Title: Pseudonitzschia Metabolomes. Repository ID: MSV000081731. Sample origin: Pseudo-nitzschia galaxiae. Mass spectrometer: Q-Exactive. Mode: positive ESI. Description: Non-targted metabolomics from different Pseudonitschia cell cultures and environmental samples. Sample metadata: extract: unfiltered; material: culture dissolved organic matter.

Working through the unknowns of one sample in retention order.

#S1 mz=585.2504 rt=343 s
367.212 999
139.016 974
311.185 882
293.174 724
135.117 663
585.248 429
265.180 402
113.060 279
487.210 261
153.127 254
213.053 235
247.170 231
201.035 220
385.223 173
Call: Small ions: 153.127 C10H17O+, 135.117 C10H15+, 113.060 C6H9O2+. No formula scored well. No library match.

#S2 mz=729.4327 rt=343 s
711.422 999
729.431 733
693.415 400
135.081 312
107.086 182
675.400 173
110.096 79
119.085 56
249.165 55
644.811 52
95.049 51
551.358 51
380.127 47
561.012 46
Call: Tentative composition C40H61N2O10+. A better scan would help confirm this. Confidence 0.74.
Peaks: 729.431 = precursor; 711.422 = C40H59N2O9+ (H2O lost); 675.400 = C40H55N2O7+ (3 H2O lost); 551.358 = C31H51O8+; 380.127 = C25H18NO3+; 135.081 = C9H11O+; 119.085 = C9H11+; 110.096 = C7H12N+; 107.086 = C8H11+; 95.049 = C6H7O+

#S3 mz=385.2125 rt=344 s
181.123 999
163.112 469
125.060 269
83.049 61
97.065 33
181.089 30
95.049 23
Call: Small ions: 163.112 C11H15O+, 125.060 C7H9O2+, 83.049 C5H7O+. No formula scored well. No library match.

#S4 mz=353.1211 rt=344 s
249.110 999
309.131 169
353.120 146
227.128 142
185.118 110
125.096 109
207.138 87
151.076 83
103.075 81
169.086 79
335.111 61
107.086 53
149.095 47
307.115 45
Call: Tentative composition C15H22NaO8+. Confidence 0.59.
Peaks: 353.120 = precursor; 335.111 = C15H20NaO7+ (H2O lost); 309.131 = C14H22NaO6+ (CO2 lost); 307.115 = C14H20NaO6+ (CH2O2 lost); 249.110 = C12H18NaO4+; 227.128 = C12H19O4+; 207.138 = C13H19O2+; 185.118 = C10H17O3+; 169.086 = C9H13O3+; 151.076 = C9H11O2+; 149.095 = C8H14NaO+; 125.096 = C8H13O+; 107.086 = C8H11+; 103.075 = C5H11O2+

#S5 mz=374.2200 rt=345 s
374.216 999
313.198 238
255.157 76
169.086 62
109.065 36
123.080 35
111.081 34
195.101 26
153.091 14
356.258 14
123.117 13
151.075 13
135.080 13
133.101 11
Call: Small ions: 169.086 C9H13O3+, 153.091 C9H13O2+, 135.080 C9H11O+, 123.117 C9H15+, 123.080 C8H11O+, 111.081 C7H11O+, 109.065 C7H9O+. No formula scored well. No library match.

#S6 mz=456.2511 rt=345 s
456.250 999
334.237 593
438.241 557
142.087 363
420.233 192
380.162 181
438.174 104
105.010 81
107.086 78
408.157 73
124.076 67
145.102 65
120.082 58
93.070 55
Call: Tentative composition C25H34N3O5+. A better scan would help confirm this.

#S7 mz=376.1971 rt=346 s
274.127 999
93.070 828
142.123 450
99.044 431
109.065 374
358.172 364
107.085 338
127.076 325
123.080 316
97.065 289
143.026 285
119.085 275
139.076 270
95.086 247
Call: Tentative composition C17H30NO8+. The call may need more than this one scan. Confidence 0.59.
Peaks: 139.076 = C8H11O2+; 127.076 = C7H11O2+; 123.080 = C8H11O+; 119.085 = C9H11+; 109.065 = C7H9O+; 107.085 = C8H11+; 99.044 = C5H7O2+; 97.065 = C6H9O+; 95.086 = C7H11+; 93.070 = C7H9+

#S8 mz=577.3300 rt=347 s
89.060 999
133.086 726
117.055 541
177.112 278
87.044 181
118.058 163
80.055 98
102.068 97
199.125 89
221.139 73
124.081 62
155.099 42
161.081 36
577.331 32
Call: Small ions: 133.086 C6H13O3+, 117.055 C5H9O3+, 89.060 C4H9O2+, 87.044 C4H7O2+. Commonly read as 133.086 (polyethylene glycol unit), 89.060 (polyethylene glycol unit), though other structures fit. No formula scored well. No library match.

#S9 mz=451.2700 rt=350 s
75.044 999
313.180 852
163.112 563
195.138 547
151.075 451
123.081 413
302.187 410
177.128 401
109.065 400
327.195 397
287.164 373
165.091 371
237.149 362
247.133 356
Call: Small ions: 165.091 C10H13O2+, 163.112 C11H15O+, 123.081 C8H11O+, 109.065 C7H9O+, 75.044 C3H7O2+. Candidate ion formulas, none certain: C25H39O7+ (88% of fragment height). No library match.

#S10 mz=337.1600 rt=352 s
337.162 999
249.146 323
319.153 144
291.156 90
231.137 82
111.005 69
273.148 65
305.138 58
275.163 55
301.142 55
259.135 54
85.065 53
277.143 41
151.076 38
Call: Tentative composition C16H26NaO6+. Confidence 0.74.
Peaks: 337.162 = precursor; 291.156 = C15H24NaO4+ (CH2O2 lost); 275.163 = C15H24NaO3+ (CH2O3 lost); 249.146 = C13H22NaO3+ (C3H4O3 lost); 151.076 = C9H11O2+; 111.005 = C3H4NaO3+; 85.065 = C5H9O+

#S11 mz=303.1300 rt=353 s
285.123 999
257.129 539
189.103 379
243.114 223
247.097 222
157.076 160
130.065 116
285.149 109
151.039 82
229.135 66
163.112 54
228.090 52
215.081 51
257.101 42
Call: Small ions: 163.112 C11H15O+, 130.065 C9H8N+. No formula scored well. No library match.

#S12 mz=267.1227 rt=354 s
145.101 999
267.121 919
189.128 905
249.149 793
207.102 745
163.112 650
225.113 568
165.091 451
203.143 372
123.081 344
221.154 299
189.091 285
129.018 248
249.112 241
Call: Precursor loses H2O to 249.112, C2H2O to 225.113, C2H4O2 to 207.102. Small ions: 165.091 C10H13O2+, 163.112 C11H15O+, 145.101 C11H13+, 129.018 C5H5O4+, 123.081 C8H11O+. No formula scored well. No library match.

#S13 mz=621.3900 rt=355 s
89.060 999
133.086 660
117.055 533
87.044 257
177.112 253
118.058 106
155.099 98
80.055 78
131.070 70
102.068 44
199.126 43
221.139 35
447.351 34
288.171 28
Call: C27H58NO14+; most likely C27H54O14 as [M+NH4]+. No structure assigned. What was isolated is the M+1 isotope of that ion. Confidence 0.78.

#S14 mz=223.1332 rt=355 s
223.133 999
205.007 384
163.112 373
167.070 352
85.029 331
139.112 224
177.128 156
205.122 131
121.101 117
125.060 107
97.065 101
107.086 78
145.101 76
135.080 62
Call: The ion is C13H19O3+. Confidence 0.99.
Peaks: 223.133 = precursor; 205.122 = C13H17O2+ (H2O lost); 177.128 = C12H17O+ (CH2O2 lost); 167.070 = C9H11O3+ (C4H8 lost); 163.112 = C11H15O+ (C2H4O2 lost); 145.101 = C11H13+ (C2H6O3 lost); 139.112 = C9H15O+ (C4H4O2 lost); 135.080 = C9H11O+ (C4H8O2 lost); 125.060 = C7H9O2+ (C6H10O lost); 121.101 = C9H13+; 107.086 = C8H11+; 97.065 = C6H9O+; 85.029 = C4H5O2+

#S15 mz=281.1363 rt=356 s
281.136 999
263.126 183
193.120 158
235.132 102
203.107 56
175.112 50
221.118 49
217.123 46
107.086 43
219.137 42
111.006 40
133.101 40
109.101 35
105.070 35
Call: C13H22NaO5+; most likely C13H22O5 as [M+Na]+. No structure assigned. Confidence 0.81.
Peaks: 281.136 = precursor; 263.126 = C13H20NaO4+ (H2O lost); 221.118 = C13H17O3+ (H5NaO2 lost); 203.107 = C13H15O2+ (H7NaO3 lost); 193.120 = C10H18NaO2+ (C3H4O3 lost); 175.112 = C12H15O+; 133.101 = C10H13+; 111.006 = C3H4NaO3+; 109.101 = C8H13+; 107.086 = C8H11+; 105.070 = C8H9+

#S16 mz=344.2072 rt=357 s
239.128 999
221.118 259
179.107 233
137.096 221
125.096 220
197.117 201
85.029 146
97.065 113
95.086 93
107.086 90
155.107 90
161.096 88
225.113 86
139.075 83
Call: C17H30NO6+; most likely C17H26O6 as [M+NH4]+. No structure assigned. Confidence 0.79.
Peaks: 239.128 = C13H19O4+; 225.113 = C12H17O4+; 197.117 = C11H17O3+; 179.107 = C11H15O2+; 161.096 = C11H13O+; 155.107 = C9H15O2+; 139.075 = C8H11O2+; 137.096 = C9H13O+; 125.096 = C8H13O+; 107.086 = C8H11+; 97.065 = C6H9O+; 95.086 = C7H11+; 85.029 = C4H5O2+

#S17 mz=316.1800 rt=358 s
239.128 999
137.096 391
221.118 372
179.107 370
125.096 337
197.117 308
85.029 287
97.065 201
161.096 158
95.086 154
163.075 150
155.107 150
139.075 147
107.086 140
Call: Small ions: 155.107 C9H15O2+, 139.075 C8H11O2+, 137.096 C9H13O+, 125.096 C8H13O+, 107.086 C8H11+, 97.065 C6H9O+, 95.086 C7H11+, 85.029 C4H5O2+. No formula scored well. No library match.

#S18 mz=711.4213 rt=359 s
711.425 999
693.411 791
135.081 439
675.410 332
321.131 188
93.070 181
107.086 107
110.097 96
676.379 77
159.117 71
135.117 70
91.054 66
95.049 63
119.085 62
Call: Tentative composition C40H59N2O9+. This ion alone may not settle the call. Confidence 0.56.
Peaks: 711.425 = precursor; 693.411 = C40H57N2O8+ (H2O lost); 159.117 = C12H15+; 135.117 = C10H15+; 135.081 = C9H11O+; 119.085 = C9H11+; 110.097 = C7H12N+; 107.086 = C8H11+; 95.049 = C6H7O+; 93.070 = C7H9+; 91.054 = C7H7+

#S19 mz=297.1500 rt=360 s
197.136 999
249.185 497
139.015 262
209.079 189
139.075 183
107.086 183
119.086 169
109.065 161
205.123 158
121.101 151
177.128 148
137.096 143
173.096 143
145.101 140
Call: Small ions: 145.101 C11H13+, 139.075 C8H11O2+, 137.096 C9H13O+, 121.101 C9H13+, 119.086 C9H11+, 109.065 C7H9O+, 107.086 C8H11+. No formula scored well. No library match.

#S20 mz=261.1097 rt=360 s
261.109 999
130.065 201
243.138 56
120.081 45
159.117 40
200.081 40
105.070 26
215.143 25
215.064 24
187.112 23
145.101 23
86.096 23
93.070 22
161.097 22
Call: Small ions: 159.117 C12H15+, 145.101 C11H13+, 130.065 C9H8N+, 120.081 C8H10N+, 105.070 C8H9+, 93.070 C7H9+, 86.096 C5H12N+. Commonly read as 130.065 (indole methylene), 120.081 (phenylalanine immonium), though other structures fit. No formula scored well. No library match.

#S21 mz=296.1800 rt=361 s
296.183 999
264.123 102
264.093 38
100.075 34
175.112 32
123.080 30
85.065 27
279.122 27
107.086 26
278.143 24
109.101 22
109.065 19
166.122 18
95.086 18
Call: Small ions: 123.080 C8H11O+, 109.101 C8H13+, 109.065 C7H9O+, 107.086 C8H11+, 100.075 C5H10NO+, 95.086 C7H11+, 85.065 C5H9O+. No formula scored well. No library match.

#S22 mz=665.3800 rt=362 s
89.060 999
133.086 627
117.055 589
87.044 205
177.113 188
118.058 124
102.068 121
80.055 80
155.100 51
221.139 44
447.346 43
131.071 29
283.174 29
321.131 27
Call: Small ions: 133.086 C6H13O3+, 117.055 C5H9O3+, 89.060 C4H9O2+, 87.044 C4H7O2+. Commonly read as 133.086 (polyethylene glycol unit), 89.060 (polyethylene glycol unit), though other structures fit. Candidate ion formulas, none certain: C38H53N2O8+ (78% of fragment height). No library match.

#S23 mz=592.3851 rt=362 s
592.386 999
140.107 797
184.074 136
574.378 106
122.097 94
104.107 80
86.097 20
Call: Tentative composition C33H54NO8+. A better scan would help confirm this. Confidence 0.89.
Peaks: 592.386 = precursor; 184.074 = C9H12O4+•; 140.107 = C8H14NO+; 122.097 = C8H12N+; 104.107 = C5H14NO+

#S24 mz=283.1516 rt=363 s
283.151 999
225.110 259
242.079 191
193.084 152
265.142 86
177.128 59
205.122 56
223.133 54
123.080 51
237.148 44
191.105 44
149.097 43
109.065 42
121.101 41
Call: Small ions: 121.101 C9H13+. No formula scored well. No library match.

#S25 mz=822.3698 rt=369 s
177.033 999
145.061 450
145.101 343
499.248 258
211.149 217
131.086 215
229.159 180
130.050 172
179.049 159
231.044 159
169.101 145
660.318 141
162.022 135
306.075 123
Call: Precursor loses C6H10O5 to 660.318. Small ions: 169.101 C13H13+, 145.101 C11H13+, 145.061 C5H9N2O3+, 131.086 C10H11+, 130.050 C5H8NO3+. No formula scored well. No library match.

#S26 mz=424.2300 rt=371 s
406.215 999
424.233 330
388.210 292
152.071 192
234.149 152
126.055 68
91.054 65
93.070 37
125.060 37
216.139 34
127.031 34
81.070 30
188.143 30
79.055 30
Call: Precursor loses 2 H2O to 388.210. Small ions: 152.071 C8H10NO2+, 126.055 C6H8NO2+, 91.054 C7H7+. No formula scored well. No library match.

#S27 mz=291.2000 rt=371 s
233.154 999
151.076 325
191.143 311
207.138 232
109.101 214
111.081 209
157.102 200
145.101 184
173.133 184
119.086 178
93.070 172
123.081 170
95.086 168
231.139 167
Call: No formula scored well. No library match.

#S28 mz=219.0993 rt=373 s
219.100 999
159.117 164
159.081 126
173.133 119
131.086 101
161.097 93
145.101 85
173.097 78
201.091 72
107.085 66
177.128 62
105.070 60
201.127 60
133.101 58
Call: C11H16NaO3+; most likely C11H16O3 as [M+Na]+. No structure assigned. Confidence 0.77.
Peaks: 219.100 = precursor; 161.097 = C11H13O+ (H3NaO2 lost); 159.081 = C11H11O+ (H5NaO2 lost); 145.101 = C11H13+ (H3NaO3 lost); 133.101 = C10H13+ (CH3NaO3 lost); 131.086 = C10H11+ (CH5NaO3 lost); 107.085 = C8H11+; 105.070 = C8H9+

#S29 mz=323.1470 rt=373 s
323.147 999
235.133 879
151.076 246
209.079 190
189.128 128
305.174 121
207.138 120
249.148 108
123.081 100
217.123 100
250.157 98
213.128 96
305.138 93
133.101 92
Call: Tentative composition C15H24NaO6+. A better scan would help confirm this. Confidence 0.81.
Peaks: 323.147 = precursor; 249.148 = C15H21O3+ (H3NaO3 lost); 235.133 = C14H19O3+ (CH5NaO3 lost); 217.123 = C14H17O2+; 209.079 = C9H14NaO4+; 207.138 = C13H19O2+; 189.128 = C13H17O+; 151.076 = C9H11O2+; 133.101 = C10H13+; 123.081 = C8H11O+
